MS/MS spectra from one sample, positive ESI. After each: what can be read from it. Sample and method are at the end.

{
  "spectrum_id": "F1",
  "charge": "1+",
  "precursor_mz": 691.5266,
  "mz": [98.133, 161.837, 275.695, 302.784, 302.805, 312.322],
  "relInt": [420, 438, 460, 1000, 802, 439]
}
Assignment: Reads as inorganic or metal-containing ion. Retention time: 14.1 min. Energy setting: 30.

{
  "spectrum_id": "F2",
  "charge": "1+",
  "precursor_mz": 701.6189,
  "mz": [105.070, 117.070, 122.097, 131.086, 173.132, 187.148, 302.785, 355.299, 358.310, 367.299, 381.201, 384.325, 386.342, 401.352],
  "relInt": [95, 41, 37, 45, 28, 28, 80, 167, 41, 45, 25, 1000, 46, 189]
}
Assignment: Best ion formula, uncertain: C44H81N2O4+. Retention time: 14.1 min. Energy setting: 30.

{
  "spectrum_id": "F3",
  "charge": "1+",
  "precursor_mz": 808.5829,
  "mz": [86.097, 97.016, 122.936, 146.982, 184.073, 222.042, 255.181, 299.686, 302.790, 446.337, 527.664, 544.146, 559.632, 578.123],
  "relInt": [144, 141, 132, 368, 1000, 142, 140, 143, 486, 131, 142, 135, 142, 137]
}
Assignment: Best ion formula, uncertain: C44H84NNaO8P+. Likely class: Glycerophospholipids. Another ion of the same compound would help confirm this. Retention time: 14.1 min. Energy setting: 30.
Peaks: m/z 86.097 C5H12N+; m/z 97.016 C4H3NO2+•; m/z 146.982 C2H5NaO4P+; m/z 222.042 C9H12NaO3P+•; m/z 446.337 C22H50NNaO4P+

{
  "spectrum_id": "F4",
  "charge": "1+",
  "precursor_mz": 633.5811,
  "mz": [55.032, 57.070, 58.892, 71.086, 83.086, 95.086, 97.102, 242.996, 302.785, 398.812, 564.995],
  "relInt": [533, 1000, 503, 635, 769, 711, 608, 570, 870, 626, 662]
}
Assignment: Best ion formula, uncertain: C41H77O4+. Retention time: 14.2 min. Energy setting: 30.

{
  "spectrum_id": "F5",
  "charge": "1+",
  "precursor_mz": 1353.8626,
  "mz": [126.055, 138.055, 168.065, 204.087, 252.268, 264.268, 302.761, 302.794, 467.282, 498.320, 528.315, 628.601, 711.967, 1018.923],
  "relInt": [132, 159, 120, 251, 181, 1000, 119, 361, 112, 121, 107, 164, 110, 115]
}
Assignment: No formula scored well. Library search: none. Retention time: 14.2 min. Energy setting: 30.

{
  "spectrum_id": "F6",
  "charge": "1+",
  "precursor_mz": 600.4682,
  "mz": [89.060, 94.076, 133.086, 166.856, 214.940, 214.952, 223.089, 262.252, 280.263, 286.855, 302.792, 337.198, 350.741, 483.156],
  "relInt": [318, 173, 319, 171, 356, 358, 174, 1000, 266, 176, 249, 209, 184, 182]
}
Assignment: The ion is C30H66NO10+. This scan alone may not settle the call. Much of the strong signal is not assigned to this ion. The spectrum may be mixed. Retention time: 14.2 min. Energy setting: 30.

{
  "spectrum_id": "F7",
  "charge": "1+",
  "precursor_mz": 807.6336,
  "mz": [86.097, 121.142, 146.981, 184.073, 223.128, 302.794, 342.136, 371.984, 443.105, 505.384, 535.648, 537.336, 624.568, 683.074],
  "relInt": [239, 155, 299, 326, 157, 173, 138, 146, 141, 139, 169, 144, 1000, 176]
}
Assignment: Best ion formula, uncertain: C45H89N2NaO6P+. Retention time: 14.2 min. Energy setting: 30.

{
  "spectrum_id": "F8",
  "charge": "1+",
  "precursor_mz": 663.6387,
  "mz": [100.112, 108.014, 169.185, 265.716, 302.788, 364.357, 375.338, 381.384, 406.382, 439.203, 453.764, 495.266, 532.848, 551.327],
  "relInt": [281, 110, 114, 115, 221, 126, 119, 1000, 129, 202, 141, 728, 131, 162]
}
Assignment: The ion is C42H83N2O3+. Another ion of the same compound would help confirm this. Much of the strong signal is not assigned to this ion. The spectrum may be mixed. Retention time: 14.2 min. Energy setting: 30.

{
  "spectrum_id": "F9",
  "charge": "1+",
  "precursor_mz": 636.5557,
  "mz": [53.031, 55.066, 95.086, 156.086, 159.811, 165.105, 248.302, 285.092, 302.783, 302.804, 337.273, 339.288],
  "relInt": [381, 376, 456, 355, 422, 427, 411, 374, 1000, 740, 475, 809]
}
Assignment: Best ion formula, uncertain: C39H74NO5+. Much of the strong signal is not assigned to this ion. Retention time: 14.2 min. Energy setting: 30.

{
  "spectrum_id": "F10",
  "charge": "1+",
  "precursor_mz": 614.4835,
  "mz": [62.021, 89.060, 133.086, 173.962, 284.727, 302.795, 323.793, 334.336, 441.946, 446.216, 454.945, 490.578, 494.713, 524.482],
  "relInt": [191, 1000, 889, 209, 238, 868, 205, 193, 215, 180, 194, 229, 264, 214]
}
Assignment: No formula scored well. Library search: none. Retention time: 14.2 min. Energy setting: 30.

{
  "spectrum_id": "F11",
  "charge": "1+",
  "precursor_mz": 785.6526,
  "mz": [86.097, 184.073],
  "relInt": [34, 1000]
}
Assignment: Likely the lipid SM 40:2;O2 (C45H89N2O6P, [M+H]+). Retention time: 14.2 min. Energy setting: 30.
Peaks: m/z 184.073 C5H15NO4P+

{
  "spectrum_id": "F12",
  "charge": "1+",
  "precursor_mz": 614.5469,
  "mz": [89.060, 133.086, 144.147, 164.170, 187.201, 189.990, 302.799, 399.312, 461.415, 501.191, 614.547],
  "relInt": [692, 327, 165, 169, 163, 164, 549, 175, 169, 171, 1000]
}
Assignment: No formula scored well. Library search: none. The spectrum may be mixed. Retention time: 14.3 min. Energy setting: 30.

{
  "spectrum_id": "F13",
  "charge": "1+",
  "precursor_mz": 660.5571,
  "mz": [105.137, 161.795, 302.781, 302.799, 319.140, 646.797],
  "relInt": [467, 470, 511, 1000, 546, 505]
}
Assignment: Reads as inorganic or metal-containing ion. Retention time: 14.3 min. Energy setting: 30.

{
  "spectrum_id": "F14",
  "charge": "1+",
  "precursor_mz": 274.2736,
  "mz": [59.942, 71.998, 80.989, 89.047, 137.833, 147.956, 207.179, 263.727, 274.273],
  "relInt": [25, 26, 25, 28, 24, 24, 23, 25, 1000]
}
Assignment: Best ion formula, uncertain: C16H36NO2+. Retention time: 14.3 min. Energy setting: 30.

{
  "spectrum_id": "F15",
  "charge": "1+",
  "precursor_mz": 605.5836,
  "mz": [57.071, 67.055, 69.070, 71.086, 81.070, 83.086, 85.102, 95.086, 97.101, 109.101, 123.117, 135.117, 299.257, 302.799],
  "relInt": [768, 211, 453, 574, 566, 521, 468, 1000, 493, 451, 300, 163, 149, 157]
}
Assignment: No formula scored well. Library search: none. The spectrum may be mixed. Retention time: 14.3 min. Energy setting: 30.

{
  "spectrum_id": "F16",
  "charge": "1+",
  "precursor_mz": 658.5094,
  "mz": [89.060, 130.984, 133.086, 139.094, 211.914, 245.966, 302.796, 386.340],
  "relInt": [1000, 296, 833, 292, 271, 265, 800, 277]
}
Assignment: Best ion formula, uncertain: C33H72NO11+. Retention time: 14.3 min. Energy setting: 30.
Peaks: m/z 89.060 C4H9O2+; m/z 133.086 C6H13O3+

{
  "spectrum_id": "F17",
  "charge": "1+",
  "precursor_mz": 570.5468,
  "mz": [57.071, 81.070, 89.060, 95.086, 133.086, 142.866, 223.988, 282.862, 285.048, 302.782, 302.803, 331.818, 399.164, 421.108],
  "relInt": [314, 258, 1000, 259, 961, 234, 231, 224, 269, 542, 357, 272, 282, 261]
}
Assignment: No formula scored well. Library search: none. The spectrum may be mixed. Retention time: 14.3 min. Energy setting: 30.

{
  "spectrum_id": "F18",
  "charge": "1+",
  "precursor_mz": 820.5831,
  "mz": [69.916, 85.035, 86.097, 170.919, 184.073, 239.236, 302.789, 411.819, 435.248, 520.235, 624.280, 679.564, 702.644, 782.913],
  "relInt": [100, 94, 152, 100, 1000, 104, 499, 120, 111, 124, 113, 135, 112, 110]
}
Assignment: The ion is C47H83NO8P+. Retention time: 14.3 min. Energy setting: 30.

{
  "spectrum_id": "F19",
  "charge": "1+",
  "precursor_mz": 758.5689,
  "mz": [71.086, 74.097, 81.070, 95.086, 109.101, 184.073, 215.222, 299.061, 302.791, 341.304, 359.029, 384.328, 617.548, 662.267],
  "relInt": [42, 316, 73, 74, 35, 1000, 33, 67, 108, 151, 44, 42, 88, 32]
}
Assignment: Best ion formula, uncertain: C42H81NO8P+. Likely class: Glycerophospholipids. Retention time: 14.3 min. Energy setting: 30.
Peaks: m/z 71.086 C5H11+; m/z 74.097 C4H12N+; m/z 81.070 C6H9+; m/z 95.086 C7H11+; m/z 184.073 C5H15NO4P+

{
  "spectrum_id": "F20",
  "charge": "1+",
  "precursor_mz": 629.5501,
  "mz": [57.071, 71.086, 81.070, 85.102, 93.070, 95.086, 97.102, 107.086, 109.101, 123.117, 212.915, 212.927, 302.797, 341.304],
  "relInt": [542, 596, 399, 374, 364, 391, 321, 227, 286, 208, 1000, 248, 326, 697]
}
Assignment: No formula scored well. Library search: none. Retention time: 14.3 min. Energy setting: 30.

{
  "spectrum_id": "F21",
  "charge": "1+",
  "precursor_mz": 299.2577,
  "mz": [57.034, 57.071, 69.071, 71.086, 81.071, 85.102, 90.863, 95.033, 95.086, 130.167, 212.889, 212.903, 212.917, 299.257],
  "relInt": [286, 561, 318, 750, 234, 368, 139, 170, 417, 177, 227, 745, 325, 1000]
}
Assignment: No formula scored well. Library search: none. Retention time: 14.3 min. Energy setting: 30.

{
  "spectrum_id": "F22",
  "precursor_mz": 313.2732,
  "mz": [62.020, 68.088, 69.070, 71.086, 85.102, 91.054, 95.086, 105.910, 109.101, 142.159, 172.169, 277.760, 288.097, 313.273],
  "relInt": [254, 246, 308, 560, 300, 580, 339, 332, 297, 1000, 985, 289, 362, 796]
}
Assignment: Best ion formula, uncertain: C19H37O3+. May be an in-source fragment. Retention time: 14.3 min. Energy setting: 30.

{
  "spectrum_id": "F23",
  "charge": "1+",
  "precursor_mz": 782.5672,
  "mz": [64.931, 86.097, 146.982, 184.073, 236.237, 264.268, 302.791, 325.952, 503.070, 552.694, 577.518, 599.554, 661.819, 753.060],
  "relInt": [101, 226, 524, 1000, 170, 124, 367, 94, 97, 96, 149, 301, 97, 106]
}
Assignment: Best ion formula, uncertain: C44H81NO8P+. Likely class: Glycerophospholipids. This scan alone may not settle the call. The spectrum may be mixed. Retention time: 14.3 min. Energy setting: 30.
Peaks: m/z 86.097 C5H12N+; m/z 184.073 C5H15NO4P+; m/z 236.237 C16H30N+; m/z 264.268 C18H34N+; m/z 599.554 C37H76O3P+ (C7H5NO5 lost)

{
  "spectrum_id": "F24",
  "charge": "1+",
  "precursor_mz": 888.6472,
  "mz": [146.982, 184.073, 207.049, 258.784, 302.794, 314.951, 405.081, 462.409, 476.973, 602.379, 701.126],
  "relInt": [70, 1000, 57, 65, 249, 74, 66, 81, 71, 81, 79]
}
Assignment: Best ion formula, uncertain: C52H91NO8P+. Retention time: 14.3 min. Energy setting: 30.
Peaks: m/z 184.073 C5H15NO4P+; m/z 462.409 C26H57NO3P+

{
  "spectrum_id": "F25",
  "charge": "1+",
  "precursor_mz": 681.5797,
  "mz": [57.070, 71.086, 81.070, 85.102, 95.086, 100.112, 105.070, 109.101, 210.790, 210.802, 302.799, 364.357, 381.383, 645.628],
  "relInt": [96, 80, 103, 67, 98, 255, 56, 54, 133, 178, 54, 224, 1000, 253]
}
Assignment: No formula scored well. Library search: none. The spectrum may be mixed. Retention time: 14.3 min. Energy setting: 30.

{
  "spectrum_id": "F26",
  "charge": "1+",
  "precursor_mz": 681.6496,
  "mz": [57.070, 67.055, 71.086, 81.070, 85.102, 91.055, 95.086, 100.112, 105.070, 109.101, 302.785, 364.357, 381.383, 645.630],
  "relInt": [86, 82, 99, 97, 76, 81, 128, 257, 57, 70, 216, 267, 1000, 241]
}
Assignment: The ion is C42H85N2O4+. Retention time: 14.3 min. Energy setting: 30.

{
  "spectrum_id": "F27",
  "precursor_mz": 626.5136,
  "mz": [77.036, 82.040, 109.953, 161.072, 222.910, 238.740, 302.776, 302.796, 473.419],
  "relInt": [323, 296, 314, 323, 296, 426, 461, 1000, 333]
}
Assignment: Reads as inorganic or metal-containing ion. Retention time: 14.3 min. Energy setting: 30.

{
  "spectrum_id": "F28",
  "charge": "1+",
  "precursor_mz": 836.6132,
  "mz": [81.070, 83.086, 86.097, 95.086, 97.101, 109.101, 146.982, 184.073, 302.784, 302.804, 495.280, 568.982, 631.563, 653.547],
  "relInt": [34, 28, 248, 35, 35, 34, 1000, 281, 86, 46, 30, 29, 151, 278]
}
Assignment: Likely formula C46H88NO8P ([M+Na]+, ion C46H88NNaO8P+). Likely class: Glycerophospholipids. Retention time: 14.3 min. Energy setting: 30.
Peaks: m/z 86.097 C5H12N+; m/z 146.982 C2H5NaO4P+

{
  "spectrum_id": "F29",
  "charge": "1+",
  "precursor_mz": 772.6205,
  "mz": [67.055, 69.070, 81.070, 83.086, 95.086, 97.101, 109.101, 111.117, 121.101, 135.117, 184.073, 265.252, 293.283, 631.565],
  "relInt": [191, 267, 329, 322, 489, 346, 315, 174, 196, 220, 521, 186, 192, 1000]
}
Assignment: The ion is C44H87NO7P+. This scan alone may not settle the call. The spectrum may be mixed. Retention time: 14.3 min. Energy setting: 30.
Peaks: m/z 67.055 C5H7+; m/z 69.070 C5H9+; m/z 81.070 C6H9+; m/z 83.086 C6H11+; m/z 95.086 C7H11+; m/z 97.101 C7H13+; m/z 109.101 C8H13+; m/z 111.117 C8H15+; m/z 121.101 C9H13+; m/z 135.117 C10H15+; m/z 184.073 C5H15NO4P+

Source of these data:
MS platform: Thermo Q Exactive HF-X Orbitrap
Study design: Hep3B liver cells expressing wild type or I148M mutant PNPLA3 were grown with or without oleic acid to study effects on the cellular lipidome. The design crosses genotype with oleic acid supplementation, with three biological replicates and technical injections each.
Preparation in this study: Cells treated 24 h, MTBE/methanol lipid extraction with SPLASH LIPIDOMIX internal standard; reversed phase C30 LC, Q Exactive HF-X, polarity switching, MS 200-1400 m/z.
Sample: run type: pooled QC; method: data-dependent MS2, positive mode; chromatography: Reversed phase; Thermo Accucore C30 (150 x 2.1mm,2.6um); material: Hep3B Cells
Title: Hep3B PNPLA3 wild type and PNPLA3(I148M) lipidomics
